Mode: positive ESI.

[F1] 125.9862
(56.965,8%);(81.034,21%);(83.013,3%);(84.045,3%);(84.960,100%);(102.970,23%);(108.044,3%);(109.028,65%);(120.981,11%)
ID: Reads as inorganic or metal-containing ion. (p = 0.80). It comes off at 177 s.

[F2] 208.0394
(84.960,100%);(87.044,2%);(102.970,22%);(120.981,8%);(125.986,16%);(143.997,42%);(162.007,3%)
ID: Likely calcium adduct ion: CaC7H10N3O2+. (p = 0.80). It comes off at 176 s.

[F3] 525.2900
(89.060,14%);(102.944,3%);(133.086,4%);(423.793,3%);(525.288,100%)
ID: Ion C24H45O12+, likely [M+H]+ of C24H44O12; structure open. (p = 0.78). It comes off at 178 s.
Peak assignments: m/z 89.060 C4H9O2+; m/z 525.288 C24H45O12+ precursor

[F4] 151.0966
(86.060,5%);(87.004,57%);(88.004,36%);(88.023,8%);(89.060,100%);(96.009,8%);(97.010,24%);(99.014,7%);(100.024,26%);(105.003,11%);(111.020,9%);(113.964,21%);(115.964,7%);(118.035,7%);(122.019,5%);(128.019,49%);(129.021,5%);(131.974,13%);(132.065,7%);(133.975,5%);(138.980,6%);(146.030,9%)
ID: Likely Triethylene glycol, OCCOCCOCCO (C6H14O4, [M+H]+). Some main peaks are unassigned, so the spectrum may be mixed. It comes off at 174 s.

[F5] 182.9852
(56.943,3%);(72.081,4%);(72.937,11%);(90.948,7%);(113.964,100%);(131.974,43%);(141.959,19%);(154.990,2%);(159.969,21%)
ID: Reads as inorganic or metal-containing ion. (p = 0.80). It comes off at 179 s.

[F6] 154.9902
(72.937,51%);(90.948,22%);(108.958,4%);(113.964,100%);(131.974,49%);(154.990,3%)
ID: Reads as inorganic or metal-containing ion. (p = 0.80). It comes off at 179 s.

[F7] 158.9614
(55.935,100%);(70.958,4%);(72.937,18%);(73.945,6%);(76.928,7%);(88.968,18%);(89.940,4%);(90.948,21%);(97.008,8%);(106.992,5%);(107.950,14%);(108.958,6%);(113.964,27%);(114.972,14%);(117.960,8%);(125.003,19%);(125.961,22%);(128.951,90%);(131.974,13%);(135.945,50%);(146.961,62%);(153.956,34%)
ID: Reads as inorganic or metal-containing ion. (p = 0.80). It comes off at 175 s.

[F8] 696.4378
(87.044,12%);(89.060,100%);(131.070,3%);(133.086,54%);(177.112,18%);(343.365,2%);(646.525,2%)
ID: Likely HO-PEG15-OH, OCCOCCOCCOCCOCCOCCOCCOCCOCCOCCOCCOCCOCCOCCOCCO (C30H62O16, [M+NH4]+). Likely class: Organooxygen compounds. (p = 0.89). It comes off at 177 s.
Peak assignments: m/z 87.044 C4H7O2+; m/z 89.060 C4H9O2+ (piece *CCOCCO); m/z 177.112 C8H17O4+ (piece *CCOCCOCCOCCO)
Possible structures for C30H62O16 [M+NH4]+ (probability): HO-PEG15-OH, OCCOCCOCCOCCOCCOCCOCCOCCOCCOCCOCCOCCOCCOCCOCCO: 89%; other: 11%

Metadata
Source given for the study: environmental samples
Mass spectrometer: Q Exactive
Study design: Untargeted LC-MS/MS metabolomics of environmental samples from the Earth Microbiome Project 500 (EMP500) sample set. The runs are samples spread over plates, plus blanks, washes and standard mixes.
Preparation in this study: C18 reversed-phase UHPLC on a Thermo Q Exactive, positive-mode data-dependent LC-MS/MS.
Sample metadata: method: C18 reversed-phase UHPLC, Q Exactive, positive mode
Data set: EMP 500 Metabolomics
Keywords: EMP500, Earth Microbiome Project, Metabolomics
